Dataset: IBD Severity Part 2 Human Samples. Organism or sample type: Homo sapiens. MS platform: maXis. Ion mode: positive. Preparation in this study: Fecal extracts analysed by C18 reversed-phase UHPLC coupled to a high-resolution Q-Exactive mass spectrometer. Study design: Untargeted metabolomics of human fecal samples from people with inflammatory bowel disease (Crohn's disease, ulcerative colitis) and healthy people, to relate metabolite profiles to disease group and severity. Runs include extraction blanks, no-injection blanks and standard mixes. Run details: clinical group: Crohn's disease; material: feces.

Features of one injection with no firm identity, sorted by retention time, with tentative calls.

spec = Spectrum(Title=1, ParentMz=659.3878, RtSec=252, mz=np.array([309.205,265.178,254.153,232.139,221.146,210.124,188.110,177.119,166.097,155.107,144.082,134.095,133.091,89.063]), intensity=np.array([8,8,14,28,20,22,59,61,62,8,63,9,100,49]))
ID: Low-mass fragments fit 166.097 C8H12N3O+, 155.107 C9H15O2+.

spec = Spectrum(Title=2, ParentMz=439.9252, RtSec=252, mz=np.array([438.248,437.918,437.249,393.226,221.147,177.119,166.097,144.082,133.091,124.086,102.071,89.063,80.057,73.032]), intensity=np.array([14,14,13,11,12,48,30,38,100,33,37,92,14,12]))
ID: Low-mass fragments fit 166.097 C8H12N3O+.

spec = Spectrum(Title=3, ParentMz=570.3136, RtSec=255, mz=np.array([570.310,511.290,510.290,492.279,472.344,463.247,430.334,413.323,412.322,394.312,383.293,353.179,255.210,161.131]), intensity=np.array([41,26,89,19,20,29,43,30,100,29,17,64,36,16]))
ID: Ion C29H48NO8S+, likely [M+H]+ of C29H47NO8S; structure open.

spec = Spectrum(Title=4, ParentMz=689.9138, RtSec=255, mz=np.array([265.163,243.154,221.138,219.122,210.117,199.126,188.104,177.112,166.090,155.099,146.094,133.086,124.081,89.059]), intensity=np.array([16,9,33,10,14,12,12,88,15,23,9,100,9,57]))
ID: Low-mass fragments fit 133.086 C6H13O3+, 89.059 C4H9O2+. Often a marker: 133.086 (polyethylene glycol unit), 89.059 (polyethylene glycol unit); isomers are possible.

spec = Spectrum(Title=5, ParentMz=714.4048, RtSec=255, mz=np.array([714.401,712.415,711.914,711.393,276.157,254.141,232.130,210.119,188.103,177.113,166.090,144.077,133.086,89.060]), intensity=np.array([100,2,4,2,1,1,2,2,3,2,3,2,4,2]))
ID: Low-mass fragments fit 144.077 C5H10N3O2+, 133.086 C6H13O3+, 89.060 C4H9O2+. Often a marker: 133.086 (polyethylene glycol unit), 89.060 (polyethylene glycol unit); isomers are possible.

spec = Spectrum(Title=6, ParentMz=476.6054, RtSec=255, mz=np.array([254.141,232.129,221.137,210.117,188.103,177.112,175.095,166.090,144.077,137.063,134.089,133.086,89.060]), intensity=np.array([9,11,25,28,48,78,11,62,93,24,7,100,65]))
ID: Low-mass fragments fit 144.077 C5H10N3O2+, 133.086 C6H13O3+, 89.060 C4H9O2+. Often a marker: 133.086 (polyethylene glycol unit), 89.060 (polyethylene glycol unit); isomers are possible.

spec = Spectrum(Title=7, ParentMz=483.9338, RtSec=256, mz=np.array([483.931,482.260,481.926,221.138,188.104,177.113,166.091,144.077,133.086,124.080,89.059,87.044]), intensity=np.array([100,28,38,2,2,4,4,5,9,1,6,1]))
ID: Low-mass fragments fit 144.077 C5H10N3O2+, 133.086 C6H13O3+. Often a marker: 133.086 (polyethylene glycol unit); isomers are possible.

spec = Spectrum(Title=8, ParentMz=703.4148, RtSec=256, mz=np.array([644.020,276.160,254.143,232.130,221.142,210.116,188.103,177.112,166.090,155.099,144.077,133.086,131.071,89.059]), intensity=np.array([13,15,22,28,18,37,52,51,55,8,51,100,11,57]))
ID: Low-mass fragments fit 144.077 C5H10N3O2+, 133.086 C6H13O3+, 89.059 C4H9O2+. Often a marker: 133.086 (polyethylene glycol unit), 89.059 (polyethylene glycol unit); isomers are possible.

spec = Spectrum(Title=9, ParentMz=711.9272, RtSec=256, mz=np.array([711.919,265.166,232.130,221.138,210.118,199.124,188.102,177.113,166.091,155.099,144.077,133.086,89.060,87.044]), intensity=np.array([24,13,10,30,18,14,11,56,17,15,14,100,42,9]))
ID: Low-mass fragments fit 133.086 C6H13O3+, 89.060 C4H9O2+, 87.044 C4H7O2+. Often a marker: 133.086 (polyethylene glycol unit), 89.060 (polyethylene glycol unit); isomers are possible.

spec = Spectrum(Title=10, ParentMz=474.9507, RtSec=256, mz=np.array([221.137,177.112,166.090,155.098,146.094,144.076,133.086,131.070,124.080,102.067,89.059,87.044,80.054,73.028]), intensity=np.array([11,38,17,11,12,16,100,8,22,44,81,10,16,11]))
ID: Low-mass fragments fit 144.076 C5H10N3O2+, 133.086 C6H13O3+, 89.059 C4H9O2+, 87.044 C4H7O2+, 73.028 C3H5O2+. Often a marker: 133.086 (polyethylene glycol unit), 89.059 (polyethylene glycol unit); isomers are possible.

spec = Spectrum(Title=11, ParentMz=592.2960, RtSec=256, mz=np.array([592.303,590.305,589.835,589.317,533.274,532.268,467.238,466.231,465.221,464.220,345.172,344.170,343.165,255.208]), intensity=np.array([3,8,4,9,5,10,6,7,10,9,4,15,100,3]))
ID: Ion C29H47NNaO8S+, likely [M+Na]+ of C29H47NO8S; structure open. Likely class: Steroids and steroid derivatives. This ion alone may not settle the call.
Annotated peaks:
- 532.268: C27H43NNaO6S+ loss of C2H4O2

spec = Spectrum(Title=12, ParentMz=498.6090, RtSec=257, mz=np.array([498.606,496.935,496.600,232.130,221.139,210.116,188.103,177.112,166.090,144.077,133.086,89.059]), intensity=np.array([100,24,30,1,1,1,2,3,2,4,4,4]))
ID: Low-mass fragments fit 133.086 C6H13O3+, 89.059 C4H9O2+.

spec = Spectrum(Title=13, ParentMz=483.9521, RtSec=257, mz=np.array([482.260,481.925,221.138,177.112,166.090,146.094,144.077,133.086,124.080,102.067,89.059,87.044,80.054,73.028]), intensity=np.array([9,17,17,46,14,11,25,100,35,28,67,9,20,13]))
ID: Low-mass fragments fit 133.086 C6H13O3+, 89.059 C4H9O2+, 87.044 C4H7O2+, 73.028 C3H5O2+. Often a marker: 133.086 (polyethylene glycol unit), 89.059 (polyethylene glycol unit); isomers are possible.

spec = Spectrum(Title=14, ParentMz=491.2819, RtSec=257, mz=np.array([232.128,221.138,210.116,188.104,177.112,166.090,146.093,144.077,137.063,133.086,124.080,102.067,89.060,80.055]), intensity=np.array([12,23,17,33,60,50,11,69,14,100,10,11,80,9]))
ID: Low-mass fragments fit 133.086 C6H13O3+, 89.060 C4H9O2+. Often a marker: 133.086 (polyethylene glycol unit), 89.060 (polyethylene glycol unit); isomers are possible.

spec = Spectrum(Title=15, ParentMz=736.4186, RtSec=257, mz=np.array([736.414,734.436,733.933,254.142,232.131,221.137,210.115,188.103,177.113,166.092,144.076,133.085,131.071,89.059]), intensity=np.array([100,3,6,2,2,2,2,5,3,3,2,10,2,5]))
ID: Low-mass fragments fit 144.076 C5H10N3O2+, 131.071 C6H11O3+.

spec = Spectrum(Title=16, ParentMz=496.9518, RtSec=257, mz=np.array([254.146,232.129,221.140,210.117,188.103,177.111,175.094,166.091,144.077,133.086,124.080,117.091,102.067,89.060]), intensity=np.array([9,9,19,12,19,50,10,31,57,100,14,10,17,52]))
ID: Low-mass fragments fit 144.077 C5H10N3O2+, 133.086 C6H13O3+, 117.091 C6H13O2+, 89.060 C4H9O2+. Often a marker: 133.086 (polyethylene glycol unit), 89.060 (polyethylene glycol unit); isomers are possible.

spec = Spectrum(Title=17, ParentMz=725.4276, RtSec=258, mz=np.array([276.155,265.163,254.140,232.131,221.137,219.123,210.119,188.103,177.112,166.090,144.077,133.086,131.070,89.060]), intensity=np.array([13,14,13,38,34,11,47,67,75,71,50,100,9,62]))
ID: Low-mass fragments fit 133.086 C6H13O3+, 131.070 C6H11O3+, 89.060 C4H9O2+. Often a marker: 133.086 (polyethylene glycol unit), 89.060 (polyethylene glycol unit); isomers are possible.

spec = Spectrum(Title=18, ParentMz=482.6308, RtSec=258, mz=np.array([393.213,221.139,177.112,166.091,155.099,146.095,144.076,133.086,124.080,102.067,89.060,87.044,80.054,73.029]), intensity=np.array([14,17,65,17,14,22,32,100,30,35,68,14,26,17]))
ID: Low-mass fragments fit 144.076 C5H10N3O2+, 133.086 C6H13O3+, 89.060 C4H9O2+, 87.044 C4H7O2+, 73.029 C3H5O2+. Often a marker: 133.086 (polyethylene glycol unit), 89.060 (polyethylene glycol unit); isomers are possible.

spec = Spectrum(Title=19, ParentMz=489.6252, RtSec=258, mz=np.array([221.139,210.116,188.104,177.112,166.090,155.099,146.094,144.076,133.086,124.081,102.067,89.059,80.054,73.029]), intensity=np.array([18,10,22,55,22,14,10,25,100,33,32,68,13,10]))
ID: Low-mass fragments fit 144.076 C5H10N3O2+, 133.086 C6H13O3+, 89.059 C4H9O2+, 73.029 C3H5O2+. Often a marker: 133.086 (polyethylene glycol unit), 89.059 (polyethylene glycol unit); isomers are possible.

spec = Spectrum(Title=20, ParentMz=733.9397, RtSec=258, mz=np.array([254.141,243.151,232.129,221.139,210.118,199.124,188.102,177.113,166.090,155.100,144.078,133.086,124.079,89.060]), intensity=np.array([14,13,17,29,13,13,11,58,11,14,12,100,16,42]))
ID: Low-mass fragments fit 133.086 C6H13O3+, 89.060 C4H9O2+. Often a marker: 133.086 (polyethylene glycol unit), 89.060 (polyethylene glycol unit); isomers are possible.

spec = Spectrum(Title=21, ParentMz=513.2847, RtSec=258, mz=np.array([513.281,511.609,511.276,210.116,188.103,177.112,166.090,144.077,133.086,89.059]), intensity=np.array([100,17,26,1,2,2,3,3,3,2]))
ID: Low-mass fragments fit 144.077 C5H10N3O2+, 133.086 C6H13O3+, 89.059 C4H9O2+.

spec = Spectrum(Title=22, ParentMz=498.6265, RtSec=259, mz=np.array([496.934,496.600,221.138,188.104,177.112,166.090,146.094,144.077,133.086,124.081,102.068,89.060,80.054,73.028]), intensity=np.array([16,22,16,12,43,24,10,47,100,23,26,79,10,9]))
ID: Low-mass fragments fit 133.086 C6H13O3+, 89.060 C4H9O2+, 73.028 C3H5O2+. Often a marker: 133.086 (polyethylene glycol unit), 89.060 (polyethylene glycol unit); isomers are possible.

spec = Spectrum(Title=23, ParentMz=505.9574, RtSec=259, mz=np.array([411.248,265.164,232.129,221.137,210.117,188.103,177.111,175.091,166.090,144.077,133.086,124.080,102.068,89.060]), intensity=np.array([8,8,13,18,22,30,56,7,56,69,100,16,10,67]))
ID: Low-mass fragments fit 144.077 C5H10N3O2+, 133.086 C6H13O3+, 89.060 C4H9O2+. Often a marker: 133.086 (polyethylene glycol unit), 89.060 (polyethylene glycol unit); isomers are possible.

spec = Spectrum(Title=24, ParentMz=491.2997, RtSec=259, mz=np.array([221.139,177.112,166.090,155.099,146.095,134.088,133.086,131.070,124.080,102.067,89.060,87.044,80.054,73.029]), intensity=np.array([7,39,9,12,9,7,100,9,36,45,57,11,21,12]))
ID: Low-mass fragments fit 133.086 C6H13O3+, 89.060 C4H9O2+, 87.044 C4H7O2+, 73.029 C3H5O2+. Often a marker: 133.086 (polyethylene glycol unit), 89.060 (polyethylene glycol unit); isomers are possible.

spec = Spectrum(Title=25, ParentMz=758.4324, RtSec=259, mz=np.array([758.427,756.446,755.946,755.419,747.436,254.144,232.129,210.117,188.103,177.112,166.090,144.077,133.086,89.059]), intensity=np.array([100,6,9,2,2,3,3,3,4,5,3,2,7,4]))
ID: Low-mass fragments fit 133.086 C6H13O3+, 89.059 C4H9O2+. Often a marker: 133.086 (polyethylene glycol unit), 89.059 (polyethylene glycol unit); isomers are possible.

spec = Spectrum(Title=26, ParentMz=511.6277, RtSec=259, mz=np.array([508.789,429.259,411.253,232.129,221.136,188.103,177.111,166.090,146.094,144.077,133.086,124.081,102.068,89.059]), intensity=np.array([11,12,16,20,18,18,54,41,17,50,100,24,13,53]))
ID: Low-mass fragments fit 133.086 C6H13O3+, 89.059 C4H9O2+. Often a marker: 133.086 (polyethylene glycol unit), 89.059 (polyethylene glycol unit); isomers are possible.

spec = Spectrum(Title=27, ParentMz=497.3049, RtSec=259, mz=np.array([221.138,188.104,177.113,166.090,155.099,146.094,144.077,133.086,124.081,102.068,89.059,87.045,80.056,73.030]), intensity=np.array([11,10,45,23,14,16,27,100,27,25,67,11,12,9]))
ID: Low-mass fragments fit 144.077 C5H10N3O2+, 133.086 C6H13O3+, 89.059 C4H9O2+, 87.045 C4H7O2+. Often a marker: 133.086 (polyethylene glycol unit), 89.059 (polyethylene glycol unit); isomers are possible.

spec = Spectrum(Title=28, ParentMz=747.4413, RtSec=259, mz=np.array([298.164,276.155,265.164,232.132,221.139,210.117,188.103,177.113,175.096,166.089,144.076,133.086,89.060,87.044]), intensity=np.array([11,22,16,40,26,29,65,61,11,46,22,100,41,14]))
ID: Low-mass fragments fit 144.076 C5H10N3O2+, 133.086 C6H13O3+, 89.060 C4H9O2+, 87.044 C4H7O2+. Often a marker: 133.086 (polyethylene glycol unit), 89.060 (polyethylene glycol unit); isomers are possible.

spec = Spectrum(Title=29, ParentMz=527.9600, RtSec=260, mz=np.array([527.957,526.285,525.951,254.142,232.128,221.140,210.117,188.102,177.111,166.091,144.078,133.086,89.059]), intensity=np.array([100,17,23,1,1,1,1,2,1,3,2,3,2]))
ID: Low-mass fragments fit 133.086 C6H13O3+, 89.059 C4H9O2+.
